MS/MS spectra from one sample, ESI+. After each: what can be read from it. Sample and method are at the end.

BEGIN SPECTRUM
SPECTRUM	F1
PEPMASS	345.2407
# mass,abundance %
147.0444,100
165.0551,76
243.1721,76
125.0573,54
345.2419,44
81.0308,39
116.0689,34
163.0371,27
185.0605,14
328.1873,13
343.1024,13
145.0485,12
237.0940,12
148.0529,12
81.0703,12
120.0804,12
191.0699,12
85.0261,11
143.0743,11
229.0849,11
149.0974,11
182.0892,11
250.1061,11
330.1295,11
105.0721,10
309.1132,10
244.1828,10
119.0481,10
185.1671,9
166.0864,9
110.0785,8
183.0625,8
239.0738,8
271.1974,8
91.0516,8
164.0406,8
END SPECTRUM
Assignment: By mass alone: 120.0804 C8H10N+, 81.0703 C6H9+. No confident formula. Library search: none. Retention time: 72 s.

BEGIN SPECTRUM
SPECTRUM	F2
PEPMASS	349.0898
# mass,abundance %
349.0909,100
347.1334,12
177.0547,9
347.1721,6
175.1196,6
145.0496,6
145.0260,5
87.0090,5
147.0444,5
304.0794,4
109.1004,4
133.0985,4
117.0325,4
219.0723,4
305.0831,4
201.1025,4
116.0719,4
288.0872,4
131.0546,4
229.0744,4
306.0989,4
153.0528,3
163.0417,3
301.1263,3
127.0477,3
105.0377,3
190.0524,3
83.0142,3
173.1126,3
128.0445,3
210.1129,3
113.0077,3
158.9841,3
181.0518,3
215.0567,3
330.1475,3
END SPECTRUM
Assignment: Ion formula probably C15H18NaO8+. Retention time: 73 s.

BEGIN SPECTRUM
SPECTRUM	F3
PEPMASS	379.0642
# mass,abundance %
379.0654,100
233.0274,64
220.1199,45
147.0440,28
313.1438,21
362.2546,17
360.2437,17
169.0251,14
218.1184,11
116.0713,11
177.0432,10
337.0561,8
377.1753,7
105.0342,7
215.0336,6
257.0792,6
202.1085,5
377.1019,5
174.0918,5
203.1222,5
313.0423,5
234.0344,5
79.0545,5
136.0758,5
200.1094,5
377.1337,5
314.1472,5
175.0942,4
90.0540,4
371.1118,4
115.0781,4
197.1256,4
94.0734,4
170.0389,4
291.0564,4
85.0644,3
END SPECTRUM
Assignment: Ion formula probably C15H16NaO10+. Retention time: 75 s.

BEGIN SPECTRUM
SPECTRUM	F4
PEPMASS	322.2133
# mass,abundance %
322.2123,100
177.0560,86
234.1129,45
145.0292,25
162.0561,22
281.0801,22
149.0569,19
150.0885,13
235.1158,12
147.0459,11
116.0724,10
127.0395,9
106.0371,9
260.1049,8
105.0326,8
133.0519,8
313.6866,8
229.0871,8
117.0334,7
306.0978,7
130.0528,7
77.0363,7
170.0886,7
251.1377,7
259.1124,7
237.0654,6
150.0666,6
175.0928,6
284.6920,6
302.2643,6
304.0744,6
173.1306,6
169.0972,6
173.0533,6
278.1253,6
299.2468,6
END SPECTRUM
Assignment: Ion formula probably C17H28N3O3+. Retention time: 75 s.

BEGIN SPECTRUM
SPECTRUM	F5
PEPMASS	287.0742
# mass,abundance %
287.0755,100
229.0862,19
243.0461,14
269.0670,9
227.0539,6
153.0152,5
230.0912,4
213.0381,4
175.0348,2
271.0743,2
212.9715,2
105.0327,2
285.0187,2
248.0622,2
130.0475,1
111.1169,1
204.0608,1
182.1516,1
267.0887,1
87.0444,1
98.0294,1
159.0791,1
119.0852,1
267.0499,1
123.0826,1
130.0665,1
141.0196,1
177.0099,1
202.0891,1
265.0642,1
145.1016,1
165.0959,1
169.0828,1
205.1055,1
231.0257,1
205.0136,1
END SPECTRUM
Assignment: Losses from the precursor: C2H4O2 to 227.0539. By mass alone: 145.1016 C11H13+, 119.0852 C9H11+, 87.0444 C4H7O2+. No confident formula. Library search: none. Retention time: 76 s.

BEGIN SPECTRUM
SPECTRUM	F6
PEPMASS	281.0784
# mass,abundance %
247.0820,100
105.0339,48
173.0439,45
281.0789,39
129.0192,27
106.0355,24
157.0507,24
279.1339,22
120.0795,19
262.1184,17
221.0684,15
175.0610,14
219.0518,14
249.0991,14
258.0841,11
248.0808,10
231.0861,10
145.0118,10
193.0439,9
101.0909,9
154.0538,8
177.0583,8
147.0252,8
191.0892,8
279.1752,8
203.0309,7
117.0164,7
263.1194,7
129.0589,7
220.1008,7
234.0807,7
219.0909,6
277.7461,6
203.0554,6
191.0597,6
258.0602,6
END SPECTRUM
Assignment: By mass alone: 157.0507 C8H5N4+. Ranked ion formulas (unconfirmed): C10H18O7P+ (37% of fragment height). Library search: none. Retention time: 76 s.

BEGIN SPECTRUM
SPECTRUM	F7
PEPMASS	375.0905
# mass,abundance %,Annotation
163.0394,100,C9H7O3+
373.1107,62,
375.0909,47,C13H20NaO11+ precursor
289.0538,28,C9H14NaO9+ (loss of C4H6O2)
145.0287,16,C9H5O2+
329.1202,15,
147.0423,15,C7H8NaO2+
127.0393,13,C6H7O3+
164.0430,12,
213.0743,11,C8H14NaO5+
177.0520,8,C8H10NaO3+
135.0443,7,C8H7O2+
271.0483,7,
373.1798,7,
105.0334,5,C7H5O+
148.0487,5,
109.0277,4,C6H5O2+
85.0284,4,C4H5O2+
287.1104,4,C11H20NaO7+ (loss of C2O4)
245.0691,4,
117.0334,4,
116.0701,3,
290.0580,3,
151.0418,3,
217.0516,3,
137.0593,3,
311.1035,3,
330.1188,3,
162.8661,3,
337.0573,3,
123.0454,3,
185.0435,3,
103.0366,2,
123.0815,2,
322.9633,2,
373.2358,2,
END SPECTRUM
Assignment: Ion C13H20NaO11+, likely [M+Na]+ of C13H20O11; structure open. A better scan would help confirm this. Retention time: 77 s.
Ranked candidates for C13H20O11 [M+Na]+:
  CC(C)(OC1OC(COC(=O)CC(=O)O)C(O)C(O)C1O)C(=O)O (in silico), p=0.10
  other, p=0.90

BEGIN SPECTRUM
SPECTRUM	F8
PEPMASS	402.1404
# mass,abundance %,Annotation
154.0506,100,C7H8NO3+
280.0816,99,C13H14NO6+
136.0398,95,C7H6NO2+
298.0925,55,C13H16NO7+
402.1407,43,C17H24NO10+ precursor
177.0537,32,C10H9O3+
281.0881,16,
175.1169,10,
221.1132,10,
137.0403,9,
400.1967,8,
151.0413,8,
137.0600,7,C8H9O2+
299.1011,7,
155.0568,6,
239.1282,6,C13H19O4+
178.0598,6,
121.0667,6,
229.0849,6,
127.0397,5,C6H7O3+
205.0996,5,
188.0779,4,
81.0697,4,C6H9+
153.0535,4,
173.0930,4,
201.0918,4,
158.0984,4,
222.1151,4,
86.0982,4,
205.1232,4,
92.0496,4,
163.0692,4,
85.0275,3,
129.1016,3,
95.0477,3,
359.0407,3,
END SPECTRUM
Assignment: Ion C17H24NO10+, likely [M+H]+ of C17H23NO10; structure open. Retention time: 77 s.
Ranked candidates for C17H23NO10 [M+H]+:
  CC(C)(OC1OC(COC(=O)c2cc(N)ccc2O)C(O)C(O)C1O)C(=O)O (in silico), p=0.16
  CC(CC(=O)O)OC1OC(COC(=O)c2cc(N)ccc2O)C(O)C(O)C1O (in silico), p=0.03
  other, p=0.81

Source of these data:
Organism or sample type: Citrus sinensis
Instrument: maXis 4G
Preparation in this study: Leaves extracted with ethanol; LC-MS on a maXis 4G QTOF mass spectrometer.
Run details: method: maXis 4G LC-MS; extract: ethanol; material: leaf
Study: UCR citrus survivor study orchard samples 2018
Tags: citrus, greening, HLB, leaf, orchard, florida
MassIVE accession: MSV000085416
